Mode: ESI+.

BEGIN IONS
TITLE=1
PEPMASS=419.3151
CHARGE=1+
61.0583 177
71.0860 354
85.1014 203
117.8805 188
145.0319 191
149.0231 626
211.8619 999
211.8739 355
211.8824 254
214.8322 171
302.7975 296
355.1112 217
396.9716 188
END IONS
Ion formula C26H43O4+; adduct and structure open. A better scan would help confirm this. Much of the strong signal is not assigned to this ion. tR 16.5 min. CE 30.

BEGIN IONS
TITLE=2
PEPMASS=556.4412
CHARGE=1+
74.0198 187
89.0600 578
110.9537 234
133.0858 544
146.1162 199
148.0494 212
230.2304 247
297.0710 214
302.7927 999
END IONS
Ion formula probably C28H62NO9+. Much of the strong signal is not assigned to this ion. tR 16.9 min. CE 30.

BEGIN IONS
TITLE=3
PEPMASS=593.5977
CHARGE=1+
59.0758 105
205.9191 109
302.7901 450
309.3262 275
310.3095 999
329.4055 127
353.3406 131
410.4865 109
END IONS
Ion formula probably C38H77N2O2+. A better scan would help confirm this. tR 16.9 min. CE 30.

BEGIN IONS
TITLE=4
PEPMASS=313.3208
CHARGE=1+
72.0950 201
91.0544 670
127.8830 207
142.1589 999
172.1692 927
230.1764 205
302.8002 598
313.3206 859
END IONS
Unassigned. tR 17.0 min. CE 30.

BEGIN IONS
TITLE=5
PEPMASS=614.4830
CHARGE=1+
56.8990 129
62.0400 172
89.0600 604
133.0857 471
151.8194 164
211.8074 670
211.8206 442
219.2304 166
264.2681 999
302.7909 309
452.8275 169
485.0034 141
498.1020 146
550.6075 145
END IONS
Unassigned. tR 17.1 min. CE 30.

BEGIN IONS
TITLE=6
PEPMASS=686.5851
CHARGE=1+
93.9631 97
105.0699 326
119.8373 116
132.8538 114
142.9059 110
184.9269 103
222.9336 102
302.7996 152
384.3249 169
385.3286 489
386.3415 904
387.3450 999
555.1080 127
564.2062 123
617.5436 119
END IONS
Ion formula probably C42H81KNO3+. Another ion of the same compound would help confirm this. The spectrum may be mixed. tR 17.1 min. CE 30.

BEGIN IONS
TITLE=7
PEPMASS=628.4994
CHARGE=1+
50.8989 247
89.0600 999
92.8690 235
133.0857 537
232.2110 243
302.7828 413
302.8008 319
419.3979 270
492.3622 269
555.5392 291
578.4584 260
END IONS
No annotation. tR 17.1 min. CE 30.

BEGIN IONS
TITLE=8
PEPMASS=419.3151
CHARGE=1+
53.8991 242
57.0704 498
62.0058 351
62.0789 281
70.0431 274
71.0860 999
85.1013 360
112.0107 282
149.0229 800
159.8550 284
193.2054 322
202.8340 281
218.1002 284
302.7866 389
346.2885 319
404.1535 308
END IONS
C26H43O4+; most likely C26H42O4 as [M+H]+. No structure assigned. Much of the strong signal is not assigned to this ion. tR 17.2 min. CE 30.

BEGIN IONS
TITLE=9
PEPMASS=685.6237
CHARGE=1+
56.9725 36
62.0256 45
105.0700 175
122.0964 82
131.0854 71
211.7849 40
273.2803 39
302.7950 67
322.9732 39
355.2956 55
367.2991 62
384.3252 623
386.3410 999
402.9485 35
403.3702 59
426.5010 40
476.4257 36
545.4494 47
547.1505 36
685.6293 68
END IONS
Ion formula probably C44H81N2O3+. tR 17.2 min. CE 30.

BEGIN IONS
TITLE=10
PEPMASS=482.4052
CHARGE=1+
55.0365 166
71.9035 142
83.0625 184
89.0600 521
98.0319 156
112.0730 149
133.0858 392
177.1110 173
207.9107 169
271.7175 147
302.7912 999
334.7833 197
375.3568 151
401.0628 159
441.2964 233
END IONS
Not annotated. tR 17.2 min. CE 30.

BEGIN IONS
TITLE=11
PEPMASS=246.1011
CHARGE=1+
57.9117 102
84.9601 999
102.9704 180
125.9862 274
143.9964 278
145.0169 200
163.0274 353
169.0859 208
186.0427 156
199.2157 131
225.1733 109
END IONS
Reads as calcium adduct ion (CaC9H20NO4+). Estimated probability 0.85. The spectrum may be mixed. tR 17.2 min. CE 30.

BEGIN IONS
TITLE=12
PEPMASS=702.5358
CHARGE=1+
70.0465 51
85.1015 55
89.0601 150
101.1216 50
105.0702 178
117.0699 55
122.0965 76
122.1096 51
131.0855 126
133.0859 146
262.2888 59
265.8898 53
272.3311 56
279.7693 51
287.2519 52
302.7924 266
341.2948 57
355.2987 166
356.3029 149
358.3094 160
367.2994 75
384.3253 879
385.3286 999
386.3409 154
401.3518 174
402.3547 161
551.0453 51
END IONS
Ion formula probably C35H76NO12+. This spectrum alone may not be enough to confirm it. The spectrum may be mixed. tR 17.2 min. CE 30.

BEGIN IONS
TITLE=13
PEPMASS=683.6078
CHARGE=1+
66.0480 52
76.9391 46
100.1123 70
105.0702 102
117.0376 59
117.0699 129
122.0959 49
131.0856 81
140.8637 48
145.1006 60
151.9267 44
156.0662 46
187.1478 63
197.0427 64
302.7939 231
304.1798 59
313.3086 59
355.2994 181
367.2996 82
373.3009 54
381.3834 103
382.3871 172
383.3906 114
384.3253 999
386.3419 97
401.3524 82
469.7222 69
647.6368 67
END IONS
Candidate ion formulas, none certain: C42H84O4P+ (43% of fragment height). tR 17.6 min. CE 30.

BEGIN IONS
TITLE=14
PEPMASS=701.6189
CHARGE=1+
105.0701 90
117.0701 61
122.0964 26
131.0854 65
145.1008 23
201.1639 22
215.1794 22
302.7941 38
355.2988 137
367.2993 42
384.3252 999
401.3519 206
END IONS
Ion formula probably C44H81N2O4+. Class: Fatty Acyls. Estimated probability 0.67. tR 17.8 min. CE 30.
Peak assignments: 105.0701: C8H9+; 117.0701: C9H9+; 131.0854: C10H11+
Chance of each structure for C44H80N2O4 [M+H]+: 50% CCCCCCC(O)CCCCCCCCCCC(=O)NCc1cccc(CNC(=O)CCCCCCCCCCC(O)CCCCCC)c1; 50% not listed

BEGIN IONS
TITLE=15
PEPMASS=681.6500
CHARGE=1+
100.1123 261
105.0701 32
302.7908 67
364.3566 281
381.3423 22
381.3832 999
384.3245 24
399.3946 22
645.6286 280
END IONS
Ion formula C42H85N2O4+; adduct and structure open. tR 17.8 min. CE 30.

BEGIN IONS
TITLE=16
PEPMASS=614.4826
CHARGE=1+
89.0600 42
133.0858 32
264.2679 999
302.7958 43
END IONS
Ion formula probably C31H68NO10+. A better scan would help confirm this. The spectrum may be mixed. tR 17.9 min. CE 30.

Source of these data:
Mass spectrometer: Thermo Q Exactive HF-X Orbitrap
Preparation in this study: Cells treated 24 h, MTBE/methanol lipid extraction with SPLASH LIPIDOMIX internal standard; reversed phase C30 LC, Q Exactive HF-X, polarity switching, MS 200-1400 m/z.
Method: data-dependent MS2, positive mode
Run type: pooled QC
Sample: material: Hep3B Cells; chromatography: Reversed phase; Thermo Accucore C30 (150 x 2.1mm,2.6um)
Study: Hep3B PNPLA3 wild type and PNPLA3(I148M) lipidomics
